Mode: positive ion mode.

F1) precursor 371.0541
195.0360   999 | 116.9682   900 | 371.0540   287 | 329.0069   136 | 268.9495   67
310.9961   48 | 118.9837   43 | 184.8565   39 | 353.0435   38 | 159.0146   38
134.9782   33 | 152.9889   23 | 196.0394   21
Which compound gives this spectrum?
Reads as metal adduct ion. Confidence 0.78. Observed at 449 s.

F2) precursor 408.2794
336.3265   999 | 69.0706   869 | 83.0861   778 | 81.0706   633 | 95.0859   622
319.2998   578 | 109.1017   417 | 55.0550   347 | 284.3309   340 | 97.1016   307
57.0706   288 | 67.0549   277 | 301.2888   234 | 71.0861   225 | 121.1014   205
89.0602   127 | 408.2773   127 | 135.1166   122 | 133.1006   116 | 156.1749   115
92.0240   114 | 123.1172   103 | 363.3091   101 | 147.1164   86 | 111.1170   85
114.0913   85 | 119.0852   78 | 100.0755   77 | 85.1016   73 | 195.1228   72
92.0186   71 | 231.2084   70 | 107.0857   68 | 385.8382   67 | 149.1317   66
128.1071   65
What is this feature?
Low-mass fragments fit 156.1749 C10H22N+, 128.1071 C7H14NO+, 123.1172 C9H15+, 121.1014 C9H13+, 114.0913 C6H12NO+, 111.1170 C8H15+, 109.1017 C8H13+, 107.0857 C8H11+, 97.1016 C7H13+, 95.0859 C7H11+, 89.0602 C4H9O2+, 85.1016 C6H13+, 83.0861 C6H11+, 81.0706 C6H9+, 71.0861 C5H11+, 69.0706 C5H9+, 67.0549 C5H7+. Observed at 454 s.

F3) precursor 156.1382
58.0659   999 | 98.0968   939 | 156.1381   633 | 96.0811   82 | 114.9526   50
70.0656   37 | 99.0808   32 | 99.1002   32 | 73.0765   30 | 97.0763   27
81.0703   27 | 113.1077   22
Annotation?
[M+H]+ of C9H17NO; best candidate, uncertain: Triacetonamine, CC1(C)CC(=O)CC(C)(C)N1. Confidence 0.66. Observed at 452 s.
Ranked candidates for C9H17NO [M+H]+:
  Triacetonamine, CC1(C)CC(=O)CC(C)(C)N1 0.66
  none of these 0.34
Fragment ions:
  58.0659 C3H8N+ (C6H10O lost)
  96.0811 C6H10N+ (C3H8O lost)
  98.0968 C6H12N+ (C3H6O lost)
  156.1381 precursor

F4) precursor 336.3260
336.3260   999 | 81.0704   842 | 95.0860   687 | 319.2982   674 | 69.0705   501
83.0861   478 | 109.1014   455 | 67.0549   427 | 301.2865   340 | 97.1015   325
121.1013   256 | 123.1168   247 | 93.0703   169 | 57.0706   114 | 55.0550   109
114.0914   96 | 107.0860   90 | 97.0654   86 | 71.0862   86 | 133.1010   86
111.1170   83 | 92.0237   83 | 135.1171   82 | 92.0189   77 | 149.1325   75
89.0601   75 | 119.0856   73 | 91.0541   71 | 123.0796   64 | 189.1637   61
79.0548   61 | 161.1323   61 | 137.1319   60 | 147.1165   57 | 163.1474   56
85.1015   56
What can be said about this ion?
Tentatively the lipid FA 22:2 amide (C22H41NO, [M+H]+). Confidence 0.91. Observed at 449 s.
Fragment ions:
  55.0550 C4H7+
  57.0706 C4H9+
  67.0549 C5H7+
  69.0705 C5H9+
  71.0862 C5H11+
  79.0548 C6H7+
  81.0704 C6H9+
  83.0861 C6H11+
  85.1015 C6H13+
  91.0541 C7H7+
  93.0703 C7H9+
  95.0860 C7H11+
  97.0654 C6H9O+
  97.1015 C7H13+
  107.0860 C8H11+
  109.1014 C8H13+
  111.1170 C8H15+
  114.0914 C6H12NO+
  119.0856 C9H11+
  121.1013 C9H13+
  123.1168 C9H15+
  133.1010 C10H13+
  135.1171 C10H15+
  137.1319 C10H17+ (C12H25NO lost)
  147.1165 C11H15+ (C11H27NO lost)
  149.1325 C11H17+ (C11H25NO lost)
  161.1323 C12H17+ (C10H25NO lost)
  336.3260 precursor

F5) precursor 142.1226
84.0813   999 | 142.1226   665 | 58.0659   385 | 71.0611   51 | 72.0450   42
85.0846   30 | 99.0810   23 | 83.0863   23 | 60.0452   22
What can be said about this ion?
C8H16NO+; most likely C8H15NO as [M+H]+. No structure assigned. Confidence 0.72. Observed at 450 s.
Fragment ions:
  58.0659 C3H8N+ (C5H8O lost)
  72.0450 C3H6NO+ (C5H10 lost)
  84.0813 C5H10N+ (C3H6O lost)
  142.1226 precursor

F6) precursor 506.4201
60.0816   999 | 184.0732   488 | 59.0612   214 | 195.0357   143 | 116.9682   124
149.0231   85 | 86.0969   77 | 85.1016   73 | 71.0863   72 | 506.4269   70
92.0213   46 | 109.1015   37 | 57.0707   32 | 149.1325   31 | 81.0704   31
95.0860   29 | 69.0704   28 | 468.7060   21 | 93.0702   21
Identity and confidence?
Low-mass fragments fit 86.0969 C5H12N+, 85.1016 C6H13+, 71.0863 C5H11+. Observed at 456 s.

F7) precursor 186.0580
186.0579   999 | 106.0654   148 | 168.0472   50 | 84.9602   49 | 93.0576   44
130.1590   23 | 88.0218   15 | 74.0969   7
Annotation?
Tentative composition C8H12NO2S+. Confidence 0.62. Observed at 450 s.
Fragment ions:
  88.0218 C3H6NS+ (C5H6O2 lost)
  93.0576 C6H7N+•
  106.0654 C7H8N+ (CH4O2S lost)
  186.0579 precursor

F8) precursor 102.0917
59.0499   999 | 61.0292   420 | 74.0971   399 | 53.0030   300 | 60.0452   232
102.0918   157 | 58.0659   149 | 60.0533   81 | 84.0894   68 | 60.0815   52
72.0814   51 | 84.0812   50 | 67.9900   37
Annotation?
Tentative composition C5H12NO+. May be an in-source fragment. Confidence 0.90. Observed at 456 s.
Fragment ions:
  58.0659 C3H8N+ (C2H4O lost)
  59.0499 C3H7O+ (C2H5N lost)
  60.0452 C2H6NO+ (C3H6 lost)
  60.0815 C3H10N+ (C2H2O lost)
  72.0814 C4H10N+ (CH2O lost)
  74.0971 C4H12N+ (CO lost)
  84.0812 C5H10N+ (H2O lost)
  102.0918 precursor

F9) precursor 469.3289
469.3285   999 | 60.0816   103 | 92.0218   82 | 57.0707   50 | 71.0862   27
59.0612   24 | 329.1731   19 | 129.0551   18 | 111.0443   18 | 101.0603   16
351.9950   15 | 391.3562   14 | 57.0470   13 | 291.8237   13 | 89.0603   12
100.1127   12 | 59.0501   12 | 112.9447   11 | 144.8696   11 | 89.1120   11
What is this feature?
Tentative composition C28H46NaO4+. A better scan would help confirm this. Observed at 453 s.

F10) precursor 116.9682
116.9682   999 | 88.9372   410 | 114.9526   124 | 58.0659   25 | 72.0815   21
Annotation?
Reads as inorganic or metal-containing ion. Confidence 0.80. Observed at 453 s.

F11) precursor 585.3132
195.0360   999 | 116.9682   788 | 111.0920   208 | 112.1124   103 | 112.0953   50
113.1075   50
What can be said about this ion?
Low-mass fragments fit 112.1124 C7H14N+, 111.0920 C6H11N2+. Observed at 455 s.

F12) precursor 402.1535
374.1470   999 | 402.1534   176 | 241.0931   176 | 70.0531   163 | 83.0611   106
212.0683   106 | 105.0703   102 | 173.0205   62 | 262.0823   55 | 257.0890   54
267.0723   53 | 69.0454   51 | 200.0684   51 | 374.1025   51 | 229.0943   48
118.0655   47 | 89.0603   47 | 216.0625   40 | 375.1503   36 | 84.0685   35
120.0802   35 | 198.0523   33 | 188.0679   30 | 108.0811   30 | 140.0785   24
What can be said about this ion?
Low-mass fragments fit 105.0703 C8H9+, 83.0611 C4H7N2+, 69.0454 C3H5N2+. Observed at 449 s.

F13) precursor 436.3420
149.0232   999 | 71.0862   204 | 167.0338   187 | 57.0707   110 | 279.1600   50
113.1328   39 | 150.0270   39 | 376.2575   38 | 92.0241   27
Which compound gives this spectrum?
C26H46NO4+; most likely C26H42O4 as [M+NH4]+. No structure assigned. Likely class: Benzene and substituted derivatives. Confidence 0.92. Observed at 455 s.
Ranked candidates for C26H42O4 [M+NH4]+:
  Dinonyl phthalate, CCCCCCCCCOC(=O)c1ccccc1C(=O)OCCCCCCCCC 0.11
  Octyl decyl phthalate, CCCCCCCCCCOC(=O)c1ccccc1C(=O)OCCCCCCCC 0.05
  1-O-heptyl 2-O-undecyl benzene-1,2-dicarboxylate, CCCCCCCCCCCOC(=O)c1ccccc1C(=O)OCCCCCCC 0.04
  bis(2-ethylheptyl) benzene-1,2-dicarboxylate, CCCCCC(CC)COC(=O)c1ccccc1C(=O)OCC(CC)CCCCC 0.03
  none of these 0.77
Fragment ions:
  57.0707 C4H9+
  71.0862 C5H11+
  149.0232 C8H5O3+
  167.0338 C8H7O4+
  279.1600 C16H23O4+ (C10H23N lost)

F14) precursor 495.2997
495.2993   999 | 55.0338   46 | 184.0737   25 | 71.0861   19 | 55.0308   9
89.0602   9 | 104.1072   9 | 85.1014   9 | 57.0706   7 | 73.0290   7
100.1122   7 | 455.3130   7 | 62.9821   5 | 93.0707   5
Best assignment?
Low-mass fragments fit 104.1072 C5H14NO+, 100.1122 C6H14N+, 89.0602 C4H9O2+, 85.1014 C6H13+, 73.0290 C3H5O2+, 71.0861 C5H11+, 57.0706 C4H9+. Possible markers: 104.1072 (choline), 89.0602 (polyethylene glycol unit). Observed at 456 s.

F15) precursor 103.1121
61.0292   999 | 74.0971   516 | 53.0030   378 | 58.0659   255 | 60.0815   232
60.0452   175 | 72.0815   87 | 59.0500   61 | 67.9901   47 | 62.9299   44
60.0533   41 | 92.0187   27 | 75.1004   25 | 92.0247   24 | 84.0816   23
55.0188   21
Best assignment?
Low-mass fragments fit 74.0971 C4H12N+, 72.0815 C4H10N+. Observed at 452 s.

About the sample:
Source: Homo sapiens
Instrument: Q-Exactive MS
Study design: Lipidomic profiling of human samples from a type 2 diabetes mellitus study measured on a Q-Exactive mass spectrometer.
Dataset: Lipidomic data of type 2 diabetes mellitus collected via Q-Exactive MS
Keywords: metabolomics
